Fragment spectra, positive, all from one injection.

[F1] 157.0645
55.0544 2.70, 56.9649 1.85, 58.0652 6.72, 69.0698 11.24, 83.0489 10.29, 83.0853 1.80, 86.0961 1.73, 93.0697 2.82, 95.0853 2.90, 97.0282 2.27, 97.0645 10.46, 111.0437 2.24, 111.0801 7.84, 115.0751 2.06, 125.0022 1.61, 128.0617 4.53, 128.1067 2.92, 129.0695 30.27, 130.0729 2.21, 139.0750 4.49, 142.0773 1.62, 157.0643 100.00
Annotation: Tentative composition C11H9O+. RT 3.2 min.

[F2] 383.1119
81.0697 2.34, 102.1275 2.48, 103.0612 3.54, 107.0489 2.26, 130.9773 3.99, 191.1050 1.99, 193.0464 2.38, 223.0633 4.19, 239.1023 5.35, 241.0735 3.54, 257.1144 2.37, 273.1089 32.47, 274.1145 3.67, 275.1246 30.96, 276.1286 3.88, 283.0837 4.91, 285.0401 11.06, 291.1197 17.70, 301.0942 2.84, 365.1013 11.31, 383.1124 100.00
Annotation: Mass differences fit H2O to 365.1013. By mass alone: 107.0489 C7H7O+, 102.1275 C6H16N+, 81.0697 C6H9+. RT 3.3 min.

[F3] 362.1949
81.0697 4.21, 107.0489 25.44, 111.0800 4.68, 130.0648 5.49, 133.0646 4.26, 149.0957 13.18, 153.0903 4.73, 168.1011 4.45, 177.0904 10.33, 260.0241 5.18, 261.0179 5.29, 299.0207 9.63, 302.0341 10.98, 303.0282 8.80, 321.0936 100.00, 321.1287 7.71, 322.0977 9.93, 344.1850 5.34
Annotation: Tentative composition C20H28NO5+. Some main peaks are unassigned, so the spectrum may be mixed. RT 3.3 min.

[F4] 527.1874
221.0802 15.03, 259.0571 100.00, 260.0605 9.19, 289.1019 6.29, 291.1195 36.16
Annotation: Tentative composition C26H32NaO10+. (p = 0.66). RT 3.4 min.
Peaks: 291.1195: C14H20NaO5+; 259.0571: C12H12NaO5+; 221.0802: C12H13O4+

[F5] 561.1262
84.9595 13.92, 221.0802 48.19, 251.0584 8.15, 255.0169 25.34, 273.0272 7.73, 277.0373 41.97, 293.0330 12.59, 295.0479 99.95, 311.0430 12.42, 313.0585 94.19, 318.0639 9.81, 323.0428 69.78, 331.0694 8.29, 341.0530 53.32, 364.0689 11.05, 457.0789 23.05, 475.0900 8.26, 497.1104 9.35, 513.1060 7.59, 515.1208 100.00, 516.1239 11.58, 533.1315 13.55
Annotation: Mass differences fit CO to 533.1315, CH2O2 to 515.1208. Ranked ion formulas (unconfirmed): C29H27ClNaO8+ (score 0.10, explains 93%). RT 3.4 min.

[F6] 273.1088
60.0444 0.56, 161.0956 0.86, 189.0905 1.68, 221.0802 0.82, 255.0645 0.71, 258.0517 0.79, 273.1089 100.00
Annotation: Tentative composition C14H18NaO4+. This ion alone may not settle the call. (p = 0.85). RT 3.4 min.
Peaks: 273.1089: precursor; 221.0802: C12H13O4+ loss of C2H5Na; 189.0905: C12H13O2+ loss of C2H5NaO2; 161.0956: C11H13O+

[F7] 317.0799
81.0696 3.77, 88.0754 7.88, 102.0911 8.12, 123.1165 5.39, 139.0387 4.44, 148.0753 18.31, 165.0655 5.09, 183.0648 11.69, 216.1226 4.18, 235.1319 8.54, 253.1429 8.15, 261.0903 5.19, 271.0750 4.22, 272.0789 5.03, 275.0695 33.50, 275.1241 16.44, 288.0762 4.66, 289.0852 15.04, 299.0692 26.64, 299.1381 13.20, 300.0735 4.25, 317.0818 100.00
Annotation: C20H13O4+; most likely C20H12O4 as [M+H]+. No structure assigned. RT 3.5 min.

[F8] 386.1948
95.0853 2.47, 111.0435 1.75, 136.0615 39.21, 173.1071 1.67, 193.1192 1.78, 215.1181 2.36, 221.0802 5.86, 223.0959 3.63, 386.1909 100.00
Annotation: By mass alone: 136.0615 C5H6N5+, 95.0853 C7H11+. Often a marker: 136.0615 (protonated adenine); isomers are possible. RT 3.6 min.

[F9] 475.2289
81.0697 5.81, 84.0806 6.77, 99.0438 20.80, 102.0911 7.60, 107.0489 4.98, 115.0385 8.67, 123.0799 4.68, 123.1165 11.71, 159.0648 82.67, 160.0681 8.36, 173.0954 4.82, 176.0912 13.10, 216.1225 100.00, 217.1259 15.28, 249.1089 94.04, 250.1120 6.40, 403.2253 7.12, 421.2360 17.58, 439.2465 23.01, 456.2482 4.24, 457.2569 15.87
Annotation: The ion is C24H36NaO8+. This ion alone may not settle the call. (p = 0.95). RT 3.6 min.
Peaks: 249.1089: C12H18NaO4+; 173.0954: C12H13O+; 159.0648: C7H11O4+; 123.1165: C9H15+; 123.0799: C8H11O+; 115.0385: C5H7O3+; 107.0489: C7H7O+; 99.0438: C5H7O2+; 81.0697: C6H9+

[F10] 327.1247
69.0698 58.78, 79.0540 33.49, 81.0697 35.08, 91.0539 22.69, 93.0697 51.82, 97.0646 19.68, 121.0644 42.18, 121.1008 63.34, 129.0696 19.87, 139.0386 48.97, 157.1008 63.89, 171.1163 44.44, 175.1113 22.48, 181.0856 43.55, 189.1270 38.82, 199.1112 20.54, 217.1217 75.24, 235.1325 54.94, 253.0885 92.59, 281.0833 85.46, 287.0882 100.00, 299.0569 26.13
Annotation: Mass differences fit C2H6O to 281.0833. By mass alone: 171.1163 C13H15+, 157.1008 C12H13+, 139.0386 C7H7O3+, 129.0696 C10H9+, 121.0644 C8H9O+, 97.0646 C6H9O+, 93.0697 C7H9+, 91.0539 C7H7+, 81.0697 C6H9+, 79.0540 C6H7+, 69.0698 C5H9+. Often a marker: 91.0539 (benzyl or tropylium); isomers are possible. RT 3.6 min.

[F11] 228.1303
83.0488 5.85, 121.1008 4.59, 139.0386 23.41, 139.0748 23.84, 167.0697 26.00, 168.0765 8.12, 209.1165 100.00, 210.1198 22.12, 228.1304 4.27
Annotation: C12H19O4+; most likely C12H18O4 as [M+H]+. No structure assigned. The selected precursor is its M+1 isotope peak. (p = 0.93). RT 3.6 min.

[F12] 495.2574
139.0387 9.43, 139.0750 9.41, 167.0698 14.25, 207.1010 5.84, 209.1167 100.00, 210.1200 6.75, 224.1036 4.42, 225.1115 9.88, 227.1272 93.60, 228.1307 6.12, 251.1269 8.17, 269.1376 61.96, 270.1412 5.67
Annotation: Ranked ion formulas (unconfirmed): C26H39O9+ (score 0.80, explains 89%). If C26H39O9+: fragment formulas: 269.1376 C14H21O5+, 251.1269 C14H19O4+, 227.1272 C12H19O4+, 225.1115 C12H17O4+, 209.1167 C12H17O3+, 207.1010 C12H15O3+, 167.0698 C9H11O3+, 139.0750 C8H11O2+, 139.0387 C7H7O3+. RT 3.6 min.

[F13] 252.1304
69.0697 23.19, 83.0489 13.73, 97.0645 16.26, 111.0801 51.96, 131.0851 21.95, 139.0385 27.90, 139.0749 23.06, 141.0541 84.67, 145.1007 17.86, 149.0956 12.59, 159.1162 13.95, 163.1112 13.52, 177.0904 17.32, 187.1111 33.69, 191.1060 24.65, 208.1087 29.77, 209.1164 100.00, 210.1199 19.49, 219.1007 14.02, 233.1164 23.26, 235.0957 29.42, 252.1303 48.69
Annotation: C14H19O4+; most likely C14H18O4 as [M+H]+. No structure assigned. The selected precursor is its M+1 isotope peak. (p = 0.78). RT 3.6 min.

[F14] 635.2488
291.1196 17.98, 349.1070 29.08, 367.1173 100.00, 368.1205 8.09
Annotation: Ranked ion formulas (unconfirmed): C31H40N4NaO7S+ (score 0.13, explains 100%). RT 3.7 min.

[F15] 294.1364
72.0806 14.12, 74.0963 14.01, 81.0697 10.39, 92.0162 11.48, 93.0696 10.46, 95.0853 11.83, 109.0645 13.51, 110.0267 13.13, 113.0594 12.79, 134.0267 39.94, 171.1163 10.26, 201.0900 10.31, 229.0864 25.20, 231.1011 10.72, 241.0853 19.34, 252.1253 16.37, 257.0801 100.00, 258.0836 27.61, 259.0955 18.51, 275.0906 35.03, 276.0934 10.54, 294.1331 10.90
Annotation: Mass differences fit C2H2O to 252.1253. By mass alone: 171.1163 C13H15+, 113.0594 C6H9O2+, 109.0645 C7H9O+, 95.0853 C7H11+, 93.0696 C7H9+, 81.0697 C6H9+, 74.0963 C4H12N+, 72.0806 C4H10N+. RT 3.7 min.

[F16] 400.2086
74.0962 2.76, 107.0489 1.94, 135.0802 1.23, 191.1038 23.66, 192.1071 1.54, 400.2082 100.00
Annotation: By mass alone: 135.0802 C9H11O+, 107.0489 C7H7O+, 74.0962 C4H12N+. Ranked ion formulas (unconfirmed): C21H31NNaO5+ (score 0.12, explains 93%). RT 3.8 min.

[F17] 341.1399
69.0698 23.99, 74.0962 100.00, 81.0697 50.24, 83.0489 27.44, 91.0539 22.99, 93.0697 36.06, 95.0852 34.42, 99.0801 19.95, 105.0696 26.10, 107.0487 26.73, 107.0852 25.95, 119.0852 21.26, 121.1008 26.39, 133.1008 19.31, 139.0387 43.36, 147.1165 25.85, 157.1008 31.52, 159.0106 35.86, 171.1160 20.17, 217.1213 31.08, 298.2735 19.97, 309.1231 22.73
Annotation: By mass alone: 171.1160 C13H15+, 157.1008 C12H13+, 139.0387 C7H7O3+, 119.0852 C9H11+, 107.0852 C8H11+, 107.0487 C7H7O+, 105.0696 C8H9+, 99.0801 C6H11O+, 95.0852 C7H11+, 93.0697 C7H9+, 91.0539 C7H7+, 83.0489 C5H7O+, 81.0697 C6H9+, 74.0962 C4H12N+, 69.0698 C5H9+. Often a marker: 91.0539 (benzyl or tropylium); isomers are possible. RT 3.8 min.

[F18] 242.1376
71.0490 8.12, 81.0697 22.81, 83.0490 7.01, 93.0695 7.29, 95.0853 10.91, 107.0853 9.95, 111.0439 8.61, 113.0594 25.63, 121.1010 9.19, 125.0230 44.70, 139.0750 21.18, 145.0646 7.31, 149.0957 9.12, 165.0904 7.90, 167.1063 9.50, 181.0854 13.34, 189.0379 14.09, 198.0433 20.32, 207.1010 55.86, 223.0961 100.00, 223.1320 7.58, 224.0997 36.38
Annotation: Tentative composition C12H20NO4+. (p = 0.58). RT 3.8 min.
Peaks: 207.1010: C12H15O3+ loss of H2O + NH3; 181.0854: C10H13O3+ loss of C2H7NO; 167.1063: C10H15O2+ loss of C2H5NO2; 165.0904: C10H13O2+ loss of C2H7NO2; 149.0957: C10H13O+ loss of C2H7NO3; 145.0646: C10H9O+ loss of C2H11NO3; 139.0750: C8H11O2+; 125.0230: C6H5O3+; 113.0594: C6H9O2+; 111.0439: C6H7O2+; 107.0853: C8H11+; 95.0853: C7H11+; 93.0695: C7H9+; 83.0490: C5H7O+; 81.0697: C6H9+; 71.0490: C4H7O+

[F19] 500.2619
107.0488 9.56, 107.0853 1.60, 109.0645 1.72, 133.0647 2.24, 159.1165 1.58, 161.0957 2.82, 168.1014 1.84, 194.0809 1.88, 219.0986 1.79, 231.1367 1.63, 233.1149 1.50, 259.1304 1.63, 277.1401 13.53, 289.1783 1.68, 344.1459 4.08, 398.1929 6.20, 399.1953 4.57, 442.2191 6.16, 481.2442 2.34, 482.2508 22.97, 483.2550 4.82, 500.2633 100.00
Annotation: Mass differences fit H2O to 482.2508. By mass alone: 159.1165 C12H15+, 109.0645 C7H9O+, 107.0853 C8H11+, 107.0488 C7H7O+. Ranked ion formulas (unconfirmed): C26H39NNaO7+ (score 0.28, explains 85%). RT 3.9 min.

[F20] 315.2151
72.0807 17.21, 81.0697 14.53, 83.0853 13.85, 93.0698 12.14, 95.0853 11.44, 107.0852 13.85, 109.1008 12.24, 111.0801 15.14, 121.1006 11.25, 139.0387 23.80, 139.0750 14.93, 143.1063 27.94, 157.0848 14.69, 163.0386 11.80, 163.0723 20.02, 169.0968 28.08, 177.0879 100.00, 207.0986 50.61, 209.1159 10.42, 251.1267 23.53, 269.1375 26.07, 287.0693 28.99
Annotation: Tentative composition C17H31O5+. The call may need more than this one scan. RT 3.9 min.

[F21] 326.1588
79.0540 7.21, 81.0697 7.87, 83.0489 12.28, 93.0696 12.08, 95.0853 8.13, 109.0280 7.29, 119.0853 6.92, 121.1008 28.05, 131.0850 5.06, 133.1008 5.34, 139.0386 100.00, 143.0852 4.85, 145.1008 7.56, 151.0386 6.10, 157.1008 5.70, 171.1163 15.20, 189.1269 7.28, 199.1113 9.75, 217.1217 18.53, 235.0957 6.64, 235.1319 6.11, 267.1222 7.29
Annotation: C16H24NO6+; most likely C16H20O6 as [M+NH4]+. No structure assigned. (p = 0.90). RT 3.9 min.
Peaks: 267.1222: C14H19O5+ loss of C2H5NO; 235.1319: C14H19O3+ loss of C2H5NO3; 235.0957: C13H15O4+ loss of C3H9NO2; 217.1217: C14H17O2+; 199.1113: C14H15O+; 189.1269: C13H17O+; 171.1163: C13H15+; 157.1008: C12H13+; 151.0386: C8H7O3+; 145.1008: C11H13+; 143.0852: C11H11+; 139.0386: C7H7O3+; 131.0850: C10H11+; 119.0853: C9H11+; 109.0280: C6H5O2+; 95.0853: C7H11+; 93.0696: C7H9+; 83.0489: C5H7O+; 81.0697: C6H9+; 79.0540: C6H7+

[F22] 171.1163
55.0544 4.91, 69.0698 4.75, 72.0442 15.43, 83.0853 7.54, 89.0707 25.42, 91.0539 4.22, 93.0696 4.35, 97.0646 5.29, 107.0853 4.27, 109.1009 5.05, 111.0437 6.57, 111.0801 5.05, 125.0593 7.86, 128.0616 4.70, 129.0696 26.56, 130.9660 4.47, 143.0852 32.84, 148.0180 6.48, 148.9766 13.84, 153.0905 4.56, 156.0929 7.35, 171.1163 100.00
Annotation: The ion is C13H15+. This scan alone may not settle the call. RT 3.9 min.

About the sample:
Organism: Alternaria
MS platform: Q Exactive
Preparation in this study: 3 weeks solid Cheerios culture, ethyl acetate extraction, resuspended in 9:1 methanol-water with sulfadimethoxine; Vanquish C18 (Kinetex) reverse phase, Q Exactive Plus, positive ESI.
Material: fungal culture extract
Extract: ethyl acetate
Time: 3 weeks
Method: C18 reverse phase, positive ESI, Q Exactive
Dataset: Chemical and Genetic Fungal Diversity
